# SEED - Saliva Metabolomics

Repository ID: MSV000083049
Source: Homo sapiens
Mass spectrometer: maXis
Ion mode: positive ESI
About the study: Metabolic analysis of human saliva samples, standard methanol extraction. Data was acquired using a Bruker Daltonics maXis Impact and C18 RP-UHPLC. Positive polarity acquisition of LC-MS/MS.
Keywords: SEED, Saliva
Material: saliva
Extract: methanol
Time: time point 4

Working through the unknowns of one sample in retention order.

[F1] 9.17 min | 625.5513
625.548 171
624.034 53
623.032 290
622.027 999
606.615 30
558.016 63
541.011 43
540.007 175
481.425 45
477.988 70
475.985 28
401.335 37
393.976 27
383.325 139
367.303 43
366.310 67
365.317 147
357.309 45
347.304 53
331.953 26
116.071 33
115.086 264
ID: Composition C37H73N2O5+; not identified further. Some main peaks are unassigned, so the spectrum may be mixed.

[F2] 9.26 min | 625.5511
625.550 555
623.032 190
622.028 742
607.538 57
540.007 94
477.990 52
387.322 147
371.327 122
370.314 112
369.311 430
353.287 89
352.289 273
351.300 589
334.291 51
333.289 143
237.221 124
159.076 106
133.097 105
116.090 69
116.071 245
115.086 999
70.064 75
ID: Tentatively CCCCCCCCCCCCCCCC(=O)OC(CCCCCCCCCCCCC)CC(=O)NC(CCCN)C(=O)O or a related isomer (C37H72N2O5, [M+H]+). Class: Carboxylic acids and derivatives.
Peaks:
- m/z 70.064 C4H8N+
- m/z 115.086 C5H11N2O+
- m/z 116.071 C5H10NO2+
- m/z 133.097 C5H13N2O2+
- m/z 159.076 C6H11N2O3+
- m/z 237.221 C16H29O+
- m/z 333.289 C21H37N2O+
- m/z 351.300 C21H39N2O2+
- m/z 369.311 C21H41N2O3+
- m/z 371.327 C21H43N2O3+
- m/z 387.322 C21H43N2O4+
- m/z 607.538 C37H71N2O4+ (loss of H2O)
- m/z 625.550 C37H73N2O5+ (precursor)
Chance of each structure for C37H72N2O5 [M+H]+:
- CCCCCCCCCCCCCCCC(=O)OC(CCCCCCCCCCCCC)CC(=O)NC(CCCN)C(=O)O (0.38)
- CCCCCCCCCCCCCCCC(=O)OC(CCCCCCCC)CCCCCCC(=O)NC(CCCN)C(=O)O (0.11)
- not listed (0.51)

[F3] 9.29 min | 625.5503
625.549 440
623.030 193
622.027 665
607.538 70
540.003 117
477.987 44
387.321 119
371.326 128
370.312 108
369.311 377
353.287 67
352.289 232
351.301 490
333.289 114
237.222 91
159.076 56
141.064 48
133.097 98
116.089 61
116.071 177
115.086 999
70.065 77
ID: Tentatively CCCCCCCCCCCCCCCC(=O)OC(CCCCCCCCCCCCC)CC(=O)NC(CCCN)C(=O)O or a related isomer (C37H72N2O5, [M+H]+). Class: Carboxylic acids and derivatives.
Peaks:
- m/z 70.065 C4H8N+
- m/z 115.086 C5H11N2O+
- m/z 116.071 C5H10NO2+
- m/z 133.097 C5H13N2O2+
- m/z 141.064 C6H9N2O2+
- m/z 159.076 C6H11N2O3+
- m/z 237.222 C16H29O+
- m/z 333.289 C21H37N2O+
- m/z 351.301 C21H39N2O2+
- m/z 369.311 C21H41N2O3+
- m/z 371.326 C21H43N2O3+
- m/z 387.321 C21H43N2O4+
- m/z 607.538 C37H71N2O4+ (loss of H2O)
- m/z 625.549 C37H73N2O5+ (precursor)
Chance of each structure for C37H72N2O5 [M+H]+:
- CCCCCCCCCCCCCCCC(=O)OC(CCCCCCCCCCCCC)CC(=O)NC(CCCN)C(=O)O (0.38)
- CCCCCCCCCCCCCCCC(=O)OC(CCCCCCCC)CCCCCCC(=O)NC(CCCN)C(=O)O (0.11)
- not listed (0.51)

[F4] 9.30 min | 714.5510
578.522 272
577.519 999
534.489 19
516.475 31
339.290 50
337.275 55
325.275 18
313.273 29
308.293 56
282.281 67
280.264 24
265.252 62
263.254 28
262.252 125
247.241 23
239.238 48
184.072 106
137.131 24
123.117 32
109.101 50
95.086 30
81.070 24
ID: Ion C40H76NO9+, likely [M+H]+ of C40H75NO9; structure open. Class: Sphingolipids. This scan alone may not settle the call.
Peaks:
- m/z 109.101 C8H13+
- m/z 239.238 C16H31O+
- m/z 262.252 C18H32N+
- m/z 265.252 C18H33O+
- m/z 308.293 C20H38NO+
- m/z 339.290 C21H39O3+
- m/z 577.519 C37H69O4+ (loss of C3H7NO5)

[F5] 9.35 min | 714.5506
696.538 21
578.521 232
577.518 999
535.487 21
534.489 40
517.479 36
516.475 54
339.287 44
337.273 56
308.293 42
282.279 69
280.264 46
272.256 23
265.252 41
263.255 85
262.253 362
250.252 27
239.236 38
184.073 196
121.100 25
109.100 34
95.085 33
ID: Ion C40H76NO9+, likely [M+H]+ of C40H75NO9; structure open. This scan alone may not settle the call.
Peaks:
- m/z 262.253 C18H32N+
- m/z 265.252 C18H33O+
- m/z 280.264 C18H34NO+
- m/z 282.279 C18H36NO+
- m/z 308.293 C20H38NO+
- m/z 337.273 C21H37O3+
- m/z 339.287 C21H39O3+
- m/z 516.475 C34H62NO2+ (loss of C6H14O7)
- m/z 577.518 C37H69O4+ (loss of C3H7NO5)

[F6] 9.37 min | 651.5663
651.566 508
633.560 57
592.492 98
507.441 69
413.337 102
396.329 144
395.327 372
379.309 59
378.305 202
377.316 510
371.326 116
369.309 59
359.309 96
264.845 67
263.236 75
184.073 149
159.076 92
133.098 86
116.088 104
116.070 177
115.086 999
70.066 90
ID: Ion C39H75N2O5+, likely [M+H]+ of C39H74N2O5; structure open. Class: Carboxylic acids and derivatives.
Peaks:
- m/z 70.066 C4H8N+
- m/z 115.086 C5H11N2O+
- m/z 116.070 C5H10NO2+
- m/z 159.076 C6H11N2O3+
- m/z 263.236 C18H31O+
- m/z 369.309 C21H41N2O3+
- m/z 371.326 C21H43N2O3+
- m/z 377.316 C23H41N2O2+
- m/z 395.327 C23H43N2O3+
- m/z 413.337 C23H45N2O4+
- m/z 507.441 C32H59O4+ (loss of C7H16N2O)
- m/z 592.492 C36H66NO5+ (loss of C3H9N)
- m/z 651.566 C39H75N2O5+ (precursor)
Chance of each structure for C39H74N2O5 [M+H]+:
- CCCCCCCCC=CC(CCCCCCC(=O)NC(CCCN)C(=O)O)OC(=O)CCCCCCCCCCCCCCC (0.15)
- CCCCCCCCC=CCCCCCCCC(=O)OC(CCCCCCCC)CCCCCCC(=O)NC(CCCN)C(=O)O (0.13)
- CCCCCCCCC=CCCCCCC(CC(=O)NC(CCCN)C(=O)O)OC(=O)CCCCCCCCCCCCCCC (in silico) (0.06)
- not listed (0.66)

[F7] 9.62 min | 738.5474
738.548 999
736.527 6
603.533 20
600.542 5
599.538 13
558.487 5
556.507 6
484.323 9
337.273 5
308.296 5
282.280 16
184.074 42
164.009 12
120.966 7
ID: Mass differences fit C6H12O6 to 558.487. Candidate ion formulas, none certain: C42H76NO9+ (score 0.32, explains 94%); C40H77NNaO9+ (score 0.18, explains 94%). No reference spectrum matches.

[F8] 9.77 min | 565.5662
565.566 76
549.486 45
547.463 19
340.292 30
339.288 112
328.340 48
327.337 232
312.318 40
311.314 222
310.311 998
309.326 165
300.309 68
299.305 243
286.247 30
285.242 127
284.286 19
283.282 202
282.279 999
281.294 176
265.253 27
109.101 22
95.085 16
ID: [M+H]+ of C36H72N2O2; probably N-[2-(hexadecanoylamino)ethyl]octadecanamide, CCCCCCCCCCCCCCCCCC(=O)NCCNC(=O)CCCCCCCCCCCCCCC or a near isomer.
Peaks:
- m/z 281.294 C18H37N2+
- m/z 282.279 C18H36NO+
- m/z 299.305 C18H39N2O+
- m/z 309.326 C20H41N2+
- m/z 310.311 C20H40NO+
- m/z 327.337 C20H43N2O+
- m/z 565.566 C36H73N2O2+ (precursor)
Chance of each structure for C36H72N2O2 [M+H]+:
- N-[2-(hexadecanoylamino)ethyl]octadecanamide, CCCCCCCCCCCCCCCCCC(=O)NCCNC(=O)CCCCCCCCCCCCCCC (0.72)
- not listed (0.28)

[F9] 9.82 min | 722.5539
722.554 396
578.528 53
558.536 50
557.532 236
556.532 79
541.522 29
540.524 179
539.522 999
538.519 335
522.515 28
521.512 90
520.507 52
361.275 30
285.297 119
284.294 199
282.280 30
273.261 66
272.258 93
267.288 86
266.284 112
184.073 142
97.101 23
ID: Tentatively the lipid HexCer 34:1;O2 (C40H77NO8, [M+Na]+). This ion alone may not settle the call.
Peaks:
- m/z 266.284 C18H36N+
- m/z 272.258 C16H34NO2+
- m/z 284.294 C18H38NO+
- m/z 538.519 C34H68NO3+ (loss of C6H9NaO5)
- m/z 556.532 C34H70NO4+ (loss of C6H7NaO4)
- m/z 557.532 C38H69O2+ (loss of C2H8NNaO6)
- m/z 722.554 C40H77NNaO8+ (precursor)

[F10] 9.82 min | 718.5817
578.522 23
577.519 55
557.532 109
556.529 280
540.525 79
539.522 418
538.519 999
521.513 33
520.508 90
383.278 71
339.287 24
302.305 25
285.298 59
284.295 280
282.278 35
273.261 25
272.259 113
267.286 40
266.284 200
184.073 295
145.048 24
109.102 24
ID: Likely the lipid HexCer 34:0;O3 (C40H79NO9, [M+H]+).
Peaks:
- m/z 266.284 C18H36N+
- m/z 272.259 C16H34NO2+
- m/z 284.295 C18H38NO+
- m/z 383.278 C22H39O5+
- m/z 520.508 C34H66NO2+ (loss of C6H14O7)
- m/z 538.519 C34H68NO3+ (loss of C6H12O6)
- m/z 556.529 C34H70NO4+ (loss of C6H10O5)
- m/z 577.519 C37H69O4+ (loss of C3H11NO5)

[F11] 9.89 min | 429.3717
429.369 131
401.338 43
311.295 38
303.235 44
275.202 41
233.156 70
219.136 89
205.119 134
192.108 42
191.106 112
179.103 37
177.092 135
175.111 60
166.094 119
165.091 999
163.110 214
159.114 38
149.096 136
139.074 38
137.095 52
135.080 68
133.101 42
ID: Ion C29H49O2+, likely [M+H]+ of C29H48O2; structure open. Class: Prenol lipids.
Peaks:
- m/z 133.101 C10H13+
- m/z 135.080 C9H11O+
- m/z 137.095 C9H13O+
- m/z 149.096 C10H13O+
- m/z 163.110 C11H15O+
- m/z 165.091 C10H13O2+
- m/z 175.111 C12H15O+
- m/z 177.092 C11H13O2+
- m/z 191.106 C12H15O2+
- m/z 219.136 C14H19O2+
- m/z 401.338 C27H45O2+ (loss of C2H4)
- m/z 429.369 C29H49O2+ (precursor)
Chance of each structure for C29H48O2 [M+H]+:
- C=C(C)CCCC(C)CCCC(C)CCCC1(C)CCc2c(C)c(O)c(C)c(C)c2O1 (0.30)
- C=C(C)C(CCC(C)CCCC(C)C)CCC1(C)CCc2c(C)c(O)c(C)c(C)c2O1 (0.03)
- not listed (0.67)

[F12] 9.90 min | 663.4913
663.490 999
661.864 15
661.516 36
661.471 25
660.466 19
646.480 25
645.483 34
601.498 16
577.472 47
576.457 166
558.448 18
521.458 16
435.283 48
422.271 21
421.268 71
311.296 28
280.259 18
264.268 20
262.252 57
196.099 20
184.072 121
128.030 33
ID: Mass differences fit H2O to 645.483. Candidate ion formulas, none certain: C36H68N2NaO7+ (score 0.68, explains 86%). If right, neutral C36H68N2O7, [M+Na]+. If C36H68N2NaO7+: fragment formulas: 645.483 C36H66N2NaO6+, 521.458 C33H61O4+, 435.283 C22H40N2NaO5+, 421.268 C21H38N2NaO5+, 280.259 C16H35NNaO+, 264.268 C18H34N+, 262.252 C18H32N+, 128.030 C3H7NNaO3+. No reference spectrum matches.

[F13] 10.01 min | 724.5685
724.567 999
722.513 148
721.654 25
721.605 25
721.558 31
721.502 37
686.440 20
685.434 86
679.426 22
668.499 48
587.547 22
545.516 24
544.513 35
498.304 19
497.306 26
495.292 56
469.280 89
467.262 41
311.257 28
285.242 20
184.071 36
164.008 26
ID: Composition C40H79NNaO8+; not identified further. This ion alone may not settle the call.

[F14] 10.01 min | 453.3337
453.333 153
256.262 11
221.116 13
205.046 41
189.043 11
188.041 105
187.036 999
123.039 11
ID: Best ion formula, uncertain: C28H46NaO3+.
Peaks:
- m/z 187.036 C9H8NaO3+
- m/z 453.333 C28H46NaO3+ (precursor)
Chance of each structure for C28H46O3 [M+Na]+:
- Cc1c(O)cc2c(c1C=O)OC(C)(CCCC(C)CCCC(C)CCCC(C)C)CC2 (0.11)
- Cc1cc(O)c(C=O)c2c1OC(C)(CCCC(C)CCCC(C)CCCC(C)C)CC2 (0.10)
- CC(=O)c1c(O)ccc2c1OC(C)(CCCC(C)CCCC(C)CCCC(C)C)CC2 (0.06)
- CC(=O)c1cc2c(cc1O)OC(C)(CCCC(C)CCCC(C)CCCC(C)C)CC2 (0.04)
- not listed (0.69)

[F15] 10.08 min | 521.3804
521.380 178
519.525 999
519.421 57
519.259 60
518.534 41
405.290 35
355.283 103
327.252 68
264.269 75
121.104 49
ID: Composition C29H54NaO6+; not identified further. This scan alone may not settle the call. Some main peaks are unassigned, so the spectrum may be mixed.

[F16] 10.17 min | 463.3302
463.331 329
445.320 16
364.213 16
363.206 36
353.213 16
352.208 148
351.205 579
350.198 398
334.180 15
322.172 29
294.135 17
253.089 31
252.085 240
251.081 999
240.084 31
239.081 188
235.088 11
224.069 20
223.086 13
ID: Tentatively 1,4-bis(octylamino)anthracene-9,10-dione, CCCCCCCCNc1ccc(NCCCCCCCC)c2c1C(=O)c1ccccc1C2=O or a related isomer (C30H42N2O2, [M+H]+). Class: Anthracenes.
Peaks:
- m/z 239.081 C14H11N2O2+
- m/z 251.081 C15H11N2O2+
- m/z 351.205 C22H27N2O2+ (loss of C8H16)
- m/z 463.331 C30H43N2O2+ (precursor)
Chance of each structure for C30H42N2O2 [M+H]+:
- 1,4-bis(octylamino)anthracene-9,10-dione, CCCCCCCCNc1ccc(NCCCCCCCC)c2c1C(=O)c1ccccc1C2=O (0.26)
- 1,4-bis(2-ethylhexylamino)anthracene-9,10-dione, CCCCC(CC)CNc1ccc(NCC(CC)CCCC)c2c1C(=O)c1ccccc1C2=O (0.26)
- not listed (0.48)

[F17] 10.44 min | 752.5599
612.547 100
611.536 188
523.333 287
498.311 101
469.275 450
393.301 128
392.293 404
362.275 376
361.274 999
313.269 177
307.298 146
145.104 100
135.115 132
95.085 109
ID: Tentatively the lipid PE O-38:5 (C43H78NO7P, [M+H]+).
Peaks:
- m/z 95.085 C7H11+
- m/z 307.298 C21H39O+
- m/z 361.274 C23H37O3+
- m/z 611.536 C41H71O3+ (loss of C2H8NO4P)
- m/z 612.547 C37H75NO3P+ (loss of C6H4O4)

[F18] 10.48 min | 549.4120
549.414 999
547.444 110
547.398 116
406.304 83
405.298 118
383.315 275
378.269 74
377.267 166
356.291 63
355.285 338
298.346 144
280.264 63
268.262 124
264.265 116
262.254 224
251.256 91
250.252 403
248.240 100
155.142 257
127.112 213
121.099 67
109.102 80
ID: Best ion formula, uncertain: C31H58NaO6+.

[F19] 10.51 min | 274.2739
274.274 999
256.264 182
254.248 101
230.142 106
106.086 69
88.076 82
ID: Tentatively Lauryldiethanolamine, CCCCCCCCCCCCN(CCO)CCO or a related isomer (C16H35NO2, [M+H]+).
Peaks:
- m/z 88.076 C4H10NO+ (loss of C12H26O)
- m/z 106.086 C4H12NO2+ (loss of C12H24)
- m/z 256.264 C16H34NO+ (loss of H2O)
- m/z 274.274 C16H36NO2+ (precursor)
Chance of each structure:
- Lauryldiethanolamine, CCCCCCCCCCCCN(CCO)CCO as [M+H]+ (0.58)
- Palmitic acid, CCCCCCCCCCCCCCCC(=O)O as [M+NH4]+ (0.03)
- not listed (0.39)

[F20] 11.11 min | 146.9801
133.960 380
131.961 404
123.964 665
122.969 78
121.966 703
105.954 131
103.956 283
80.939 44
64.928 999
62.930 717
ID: Reads as inorganic or metal-containing ion.

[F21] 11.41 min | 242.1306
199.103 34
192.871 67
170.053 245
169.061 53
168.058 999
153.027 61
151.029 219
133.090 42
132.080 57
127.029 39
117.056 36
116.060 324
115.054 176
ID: [M+H]+ of C13H20ClNO; probably threo-Dihydrobupropion, CC(NC(C)(C)C)C(O)c1cccc(Cl)c1 or a near isomer. Class: Benzene and substituted derivatives.
Peaks:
- m/z 115.054 C9H7+ (loss of C4H14ClNO)
- m/z 132.080 C9H10N+ (loss of C4H11ClO)
- m/z 168.058 C9H11ClN+ (loss of C4H10O)
Chance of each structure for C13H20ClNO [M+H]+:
- threo-Dihydrobupropion, CC(NC(C)(C)C)C(O)c1cccc(Cl)c1 (0.45)
- not listed (0.55)

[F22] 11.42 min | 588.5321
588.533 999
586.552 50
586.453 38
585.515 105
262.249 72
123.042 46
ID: Best ion formula, uncertain: C38H70NO3+. This scan alone may not settle the call.
